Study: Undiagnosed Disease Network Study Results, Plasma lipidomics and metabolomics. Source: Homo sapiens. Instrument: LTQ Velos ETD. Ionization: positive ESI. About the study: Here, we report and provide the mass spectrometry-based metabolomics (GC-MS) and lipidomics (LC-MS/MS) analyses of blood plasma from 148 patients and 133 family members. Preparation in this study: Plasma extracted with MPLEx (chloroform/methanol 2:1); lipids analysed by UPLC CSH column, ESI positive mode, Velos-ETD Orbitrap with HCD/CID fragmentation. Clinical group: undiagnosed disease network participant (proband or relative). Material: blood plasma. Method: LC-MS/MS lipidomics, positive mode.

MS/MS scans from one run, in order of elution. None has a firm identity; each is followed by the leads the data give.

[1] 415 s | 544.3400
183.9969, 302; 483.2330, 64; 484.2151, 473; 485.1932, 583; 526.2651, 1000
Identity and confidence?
Composition C28H51NO7P+; not identified further. This scan alone may not settle the call. Much of the strong signal is not assigned to this ion.

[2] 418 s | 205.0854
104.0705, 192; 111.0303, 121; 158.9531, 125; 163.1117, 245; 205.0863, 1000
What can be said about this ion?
Composition C12H13O3+; not identified further. This scan alone may not settle the call.

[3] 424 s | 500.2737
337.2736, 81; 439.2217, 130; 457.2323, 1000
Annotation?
Fragments: 457.2323 C21H39NaO7P+, 439.2217 C21H37NaO6P+. Tentatively the lipid LPE 18:2 (C23H44NO7P, [M+Na]+). (p = 0.53)

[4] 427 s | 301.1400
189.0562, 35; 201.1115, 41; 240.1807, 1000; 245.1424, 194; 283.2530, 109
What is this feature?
Composition C16H22NaO4+; not identified further. Another ion of the same compound would help confirm this.

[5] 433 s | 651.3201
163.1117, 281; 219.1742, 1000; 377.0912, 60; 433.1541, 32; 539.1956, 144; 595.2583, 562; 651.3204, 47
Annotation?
Tentative formulas, best first: C30H51O15+, score 0.86. The first would be C30H50O15 as [M+H]+. Precursor loses C4H8 to 595.2583. By mass alone: 163.1117 C11H15O+.

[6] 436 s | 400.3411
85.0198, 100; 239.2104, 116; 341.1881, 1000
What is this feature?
Tentative composition C23H46NO4+. Much of the strong signal is not assigned to this ion.

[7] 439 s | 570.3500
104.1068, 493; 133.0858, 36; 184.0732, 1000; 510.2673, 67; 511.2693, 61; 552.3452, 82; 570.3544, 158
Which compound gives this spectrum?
Tentative formulas, best first: C30H49N3NaO6+, score 0.08. By mass alone: 104.1068 C5H14NO+. Often a marker: 104.1068 (choline); isomers are possible.

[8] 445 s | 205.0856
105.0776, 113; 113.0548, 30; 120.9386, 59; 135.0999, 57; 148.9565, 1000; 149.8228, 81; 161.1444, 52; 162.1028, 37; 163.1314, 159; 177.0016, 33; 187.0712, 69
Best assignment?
Tentative composition C12H13O3+. This scan alone may not settle the call. Much of the strong signal is not assigned to this ion.

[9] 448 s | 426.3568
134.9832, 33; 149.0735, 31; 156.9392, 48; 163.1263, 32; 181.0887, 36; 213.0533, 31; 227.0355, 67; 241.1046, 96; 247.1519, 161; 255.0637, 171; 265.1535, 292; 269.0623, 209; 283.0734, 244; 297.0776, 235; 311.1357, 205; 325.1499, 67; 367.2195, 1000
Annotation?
Tentative composition C25H48NO4+. This scan alone may not settle the call. Much of the strong signal is not assigned to this ion.

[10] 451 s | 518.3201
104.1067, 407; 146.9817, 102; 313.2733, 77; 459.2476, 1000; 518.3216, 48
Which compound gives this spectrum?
Fragment formulas: 459.2476 C21H41NaO7P+, 313.2733 C19H37O3+, 146.9817 C2H5NaO4P+, 104.1067 C5H14NO+. Likely the lipid LPC 16:0 (C24H50NO7P, [M+Na]+). (p = 0.73)

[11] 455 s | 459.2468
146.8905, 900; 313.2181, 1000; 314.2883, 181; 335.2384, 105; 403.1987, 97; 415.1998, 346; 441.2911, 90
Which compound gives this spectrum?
Tentative composition C21H41NaO7P+. This scan alone may not settle the call.

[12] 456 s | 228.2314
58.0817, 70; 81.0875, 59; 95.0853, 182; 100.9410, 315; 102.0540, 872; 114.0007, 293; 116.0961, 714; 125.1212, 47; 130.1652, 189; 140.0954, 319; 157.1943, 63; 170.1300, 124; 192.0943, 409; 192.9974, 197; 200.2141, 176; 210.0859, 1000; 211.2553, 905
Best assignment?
By mass alone: 157.1943 C11H25+.

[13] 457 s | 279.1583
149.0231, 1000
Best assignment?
[M+H]+ of C16H22O4; a weak lead is Dibutyl phthalate, CCCCOC(=O)c1ccccc1C(=O)OCCCC or something close to it. Class: Benzene and substituted derivatives. (p = 0.52).
Candidates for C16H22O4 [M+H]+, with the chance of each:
- Dibutyl phthalate, CCCCOC(=O)c1ccccc1C(=O)OCCCC (52%)
- Diisobutyl phthalate, CC(C)COC(=O)c1ccccc1C(=O)OCC(C)C (7%)
- MEHP, CCCCC(CC)COC(=O)c1ccccc1C(=O)O (5%)
- other (36%)

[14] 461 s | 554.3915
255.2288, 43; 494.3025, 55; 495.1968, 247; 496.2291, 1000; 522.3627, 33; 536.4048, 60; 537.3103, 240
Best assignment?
Tentative composition C26H57N3O7P+. This scan alone may not settle the call. Much of the strong signal is not assigned to this ion.

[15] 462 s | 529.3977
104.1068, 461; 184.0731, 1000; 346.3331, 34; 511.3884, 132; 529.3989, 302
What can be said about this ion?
Tentative formulas, best first: C32H53N2O4+, score 0.76; C25H58N2O7P+, score 0.22. The first would be C32H52N2O4 as [M+H]+. If C32H53N2O4+: peaks explained: 511.3884 C32H51N2O3+, 104.1068 C5H14NO+. Precursor loses H2O to 511.3884.

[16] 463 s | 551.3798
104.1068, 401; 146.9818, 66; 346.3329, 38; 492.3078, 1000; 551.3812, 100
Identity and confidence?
Precursor loses C3H9N to 492.3078. By mass alone: 104.1068 C5H14NO+. Often a marker: 104.1068 (choline); isomers are possible.

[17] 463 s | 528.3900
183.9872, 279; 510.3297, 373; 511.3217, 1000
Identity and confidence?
Tentative composition C29H54NO7+. This scan alone may not settle the call. Much of the strong signal is not assigned to this ion.

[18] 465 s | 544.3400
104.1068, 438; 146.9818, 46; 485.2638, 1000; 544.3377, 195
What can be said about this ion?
Assigned ions: 485.2638 C25H42O7P+, 104.1068 C5H14NO+. Likely the lipid LPC 20:4 (C28H50NO7P, [M+H]+). (p = 0.87)

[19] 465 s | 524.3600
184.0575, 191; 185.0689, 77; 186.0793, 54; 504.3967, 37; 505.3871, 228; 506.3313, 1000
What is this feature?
Composition C26H53NO7P+; not identified further. The selected precursor is its M+2 isotope peak.
